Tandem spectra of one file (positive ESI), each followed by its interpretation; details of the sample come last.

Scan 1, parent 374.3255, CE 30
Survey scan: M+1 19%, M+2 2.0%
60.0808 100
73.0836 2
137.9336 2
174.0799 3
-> Best ion formula, uncertain: C21H44NO4+. It comes off at 543 s.
Annotated peaks: 60.0808: C3H10N+

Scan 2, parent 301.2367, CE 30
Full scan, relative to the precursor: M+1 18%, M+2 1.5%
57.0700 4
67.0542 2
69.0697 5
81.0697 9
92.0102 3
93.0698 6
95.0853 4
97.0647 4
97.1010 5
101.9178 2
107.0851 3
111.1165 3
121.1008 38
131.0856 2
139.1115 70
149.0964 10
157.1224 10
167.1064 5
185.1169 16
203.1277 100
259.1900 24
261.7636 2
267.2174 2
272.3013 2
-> Ion C17H33O4+, likely [M+H]+ of C17H32O4; structure open. Likely class: Fatty Acyls. It comes off at 548 s.
Annotated peaks: 259.1900: C14H27O4+ (loss of C3H6); 203.1277: C10H19O4+ (loss of C7H14); 185.1169: C10H17O3+; 157.1224: C9H17O2+; 149.0964: C10H13O+; 139.1115: C9H15O+; 121.1008: C9H13+; 97.1010: C7H13+; 93.0698: C7H9+; 81.0697: C6H9+; 69.0697: C5H9+; 57.0700: C4H9+
Candidates for C17H32O4 [M+H]+, with the chance of each: 10-O-butyl 1-O-propyl decanedioate, CCCCOC(=O)CCCCCCCCC(=O)OCCC (23%); 10-O-(2-methylpropyl) 1-O-propyl decanedioate, CCCOC(=O)CCCCCCCCC(=O)OCC(C)C (3%); none of these (74%)

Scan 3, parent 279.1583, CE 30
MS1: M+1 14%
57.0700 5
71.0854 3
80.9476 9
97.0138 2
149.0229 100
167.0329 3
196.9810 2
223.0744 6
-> Ion C16H23O4+, likely [M+H]+ of C16H22O4; structure open. Likely class: Benzene and substituted derivatives. It comes off at 544 s.
Annotated peaks: 149.0229: C8H5O3+; 57.0700: C4H9+
Candidates for C16H22O4 [M+H]+, with the chance of each: Dibutyl phthalate, CCCCOC(=O)c1ccccc1C(=O)OCCCC (30%); Diisobutyl phthalate, CC(C)COC(=O)c1ccccc1C(=O)OCC(C)C (17%); none of these (53%)

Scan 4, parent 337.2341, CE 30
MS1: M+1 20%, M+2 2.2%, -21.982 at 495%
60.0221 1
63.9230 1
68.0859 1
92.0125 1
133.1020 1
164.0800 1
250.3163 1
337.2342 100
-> Ion formula C18H34NaO4+; adduct and structure open. This ion alone may not settle the call. It comes off at 546 s.

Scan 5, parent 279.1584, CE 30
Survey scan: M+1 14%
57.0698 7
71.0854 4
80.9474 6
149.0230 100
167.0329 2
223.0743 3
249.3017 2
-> [M+H]+ of C16H22O4; best candidate, uncertain: MEHP, CCCCC(CC)COC(=O)c1ccccc1C(=O)O. Likely class: Benzene and substituted derivatives. It comes off at 551 s.
Annotated peaks: 149.0230: C8H5O3+; 57.0698: C4H9+
Candidates for C16H22O4 [M+H]+, with the chance of each: MEHP, CCCCC(CC)COC(=O)c1ccccc1C(=O)O (65%); Octyl hydrogen phthalate, CCCCCCCCOC(=O)c1ccccc1C(=O)O (4%); none of these (31%)

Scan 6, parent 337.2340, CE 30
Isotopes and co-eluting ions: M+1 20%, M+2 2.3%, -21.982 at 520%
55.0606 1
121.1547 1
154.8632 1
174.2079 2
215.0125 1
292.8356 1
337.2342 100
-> Ion formula C18H34NaO4+; adduct and structure open. This ion alone may not settle the call. It comes off at 552 s.

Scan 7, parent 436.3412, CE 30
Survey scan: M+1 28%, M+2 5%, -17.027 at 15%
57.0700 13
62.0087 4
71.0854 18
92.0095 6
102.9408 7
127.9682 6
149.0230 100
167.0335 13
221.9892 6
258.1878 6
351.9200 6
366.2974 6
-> Ion C26H46NO4+, likely [M+NH4]+ of C26H42O4; structure open. Likely class: Benzene and substituted derivatives. It comes off at 541 s.
Annotated peaks: 167.0335: C8H7O4+; 149.0230: C8H5O3+; 71.0854: C5H11+; 57.0700: C4H9+
Candidates for C26H42O4 [M+NH4]+, with the chance of each: Dinonyl phthalate, CCCCCCCCCOC(=O)c1ccccc1C(=O)OCCCCCCCCC (11%); Octyl decyl phthalate, CCCCCCCCCCOC(=O)c1ccccc1C(=O)OCCCCCCCC (5%); 1-O-heptyl 2-O-undecyl benzene-1,2-dicarboxylate, CCCCCCCCCCCOC(=O)c1ccccc1C(=O)OCCCCCCC (4%); bis(2-ethylheptyl) benzene-1,2-dicarboxylate, CCCCCC(CC)COC(=O)c1ccccc1C(=O)OCC(CC)CCCCC (3%); none of these (77%)

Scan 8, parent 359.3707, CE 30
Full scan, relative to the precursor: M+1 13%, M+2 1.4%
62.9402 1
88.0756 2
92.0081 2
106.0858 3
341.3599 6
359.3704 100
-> Ion formula C22H48NO2+; adduct and structure open. What was isolated is the M+1 isotope of that ion. It comes off at 541 s.

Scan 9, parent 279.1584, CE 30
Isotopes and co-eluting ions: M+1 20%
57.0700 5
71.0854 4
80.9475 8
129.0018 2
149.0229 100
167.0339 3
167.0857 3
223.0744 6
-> Ion C16H23O4+, likely [M+H]+ of C16H22O4; structure open. Likely class: Benzene and substituted derivatives. It comes off at 538 s.
Annotated peaks: 149.0229: C8H5O3+; 71.0854: C5H11+; 57.0700: C4H9+
Candidates for C16H22O4 [M+H]+, with the chance of each: Dibutyl phthalate, CCCCOC(=O)c1ccccc1C(=O)OCCCC (30%); Diisobutyl phthalate, CC(C)COC(=O)c1ccccc1C(=O)OCC(C)C (17%); none of these (53%)

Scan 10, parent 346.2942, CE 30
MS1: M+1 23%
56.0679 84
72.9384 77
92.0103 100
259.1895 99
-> Best ion formula, uncertain: C19H40NO4+. It comes off at 542 s.
Annotated peaks: 259.1895: C14H27O4+ (loss of C5H13N)
Candidates for C19H36O4 [M+NH4]+, with the chance of each: 2-octanoyloxypropyl octanoate, CCCCCCCC(=O)OCC(C)OC(=O)CCCCCCC (19%); none of these (81%)

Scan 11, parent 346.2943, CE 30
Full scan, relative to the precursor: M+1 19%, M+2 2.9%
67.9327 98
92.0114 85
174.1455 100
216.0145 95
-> Best ion formula, uncertain: C19H40NO4+. Much of the strong signal is not assigned to this ion. It comes off at 549 s.

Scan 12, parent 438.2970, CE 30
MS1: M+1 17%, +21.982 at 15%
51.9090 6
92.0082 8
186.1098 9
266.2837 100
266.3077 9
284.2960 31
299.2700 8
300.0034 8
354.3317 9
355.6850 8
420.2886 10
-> Ion C21H45NO6P+, likely [M+H]+ of C21H44NO6P; structure open. Likely class: Glycerophospholipids. A better scan would help confirm this. It comes off at 546 s.
Annotated peaks: 266.2837: C18H36N+
Candidates for C21H44NO6P [M+H]+, with the chance of each: CCCCCCCCCCCCCC=CCC(N)COP(=O)(O)OCC(O)CO (in silico) (8%); CCCCCCCCCCCCCCC=CNCCOP(=O)(O)OCC(O)CO (in silico) (3%); none of these (89%)

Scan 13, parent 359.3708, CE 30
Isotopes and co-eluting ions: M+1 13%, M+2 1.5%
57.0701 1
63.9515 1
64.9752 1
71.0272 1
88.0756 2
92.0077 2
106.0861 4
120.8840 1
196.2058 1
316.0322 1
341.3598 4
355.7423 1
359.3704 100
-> Ion formula C22H48NO2+; adduct and structure open. What was isolated is the M+1 isotope of that ion. It comes off at 548 s.

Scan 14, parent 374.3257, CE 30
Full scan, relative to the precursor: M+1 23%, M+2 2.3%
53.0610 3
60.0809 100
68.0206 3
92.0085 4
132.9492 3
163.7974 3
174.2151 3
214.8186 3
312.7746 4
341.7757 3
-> Best ion formula, uncertain: C21H44NO4+. It comes off at 549 s.
Annotated peaks: 60.0809: C3H10N+

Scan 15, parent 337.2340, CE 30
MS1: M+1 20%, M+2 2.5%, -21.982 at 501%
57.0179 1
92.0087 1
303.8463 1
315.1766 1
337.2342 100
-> Ion formula C18H34NaO4+; adduct and structure open. This ion alone may not settle the call. It comes off at 539 s.

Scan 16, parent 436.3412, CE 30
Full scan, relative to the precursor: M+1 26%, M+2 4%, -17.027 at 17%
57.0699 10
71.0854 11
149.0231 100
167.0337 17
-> Ion C26H46NO4+, likely [M+NH4]+ of C26H42O4; structure open. Likely class: Benzene and substituted derivatives. It comes off at 547 s.
Annotated peaks: 167.0337: C8H7O4+; 149.0231: C8H5O3+; 71.0854: C5H11+; 57.0699: C4H9+
Candidates for C26H42O4 [M+NH4]+, with the chance of each: Dinonyl phthalate, CCCCCCCCCOC(=O)c1ccccc1C(=O)OCCCCCCCCC (11%); Octyl decyl phthalate, CCCCCCCCCCOC(=O)c1ccccc1C(=O)OCCCCCCCC (5%); 1-O-heptyl 2-O-undecyl benzene-1,2-dicarboxylate, CCCCCCCCCCCOC(=O)c1ccccc1C(=O)OCCCCCCC (4%); bis(2-ethylheptyl) benzene-1,2-dicarboxylate, CCCCCC(CC)COC(=O)c1ccccc1C(=O)OCC(CC)CCCCC (3%); none of these (77%)

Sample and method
Source: Mus musculus
Acquired on: Thermo Q Exactive Orbitrap
Preparation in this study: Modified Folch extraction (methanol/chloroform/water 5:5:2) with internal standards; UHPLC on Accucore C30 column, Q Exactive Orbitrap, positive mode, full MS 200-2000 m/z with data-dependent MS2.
Strain: 3T3-L1
Treatment: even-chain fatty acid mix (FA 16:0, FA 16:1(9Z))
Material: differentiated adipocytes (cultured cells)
Genotype: wild type
Dose: 100 uM
Time: 96 h
Study: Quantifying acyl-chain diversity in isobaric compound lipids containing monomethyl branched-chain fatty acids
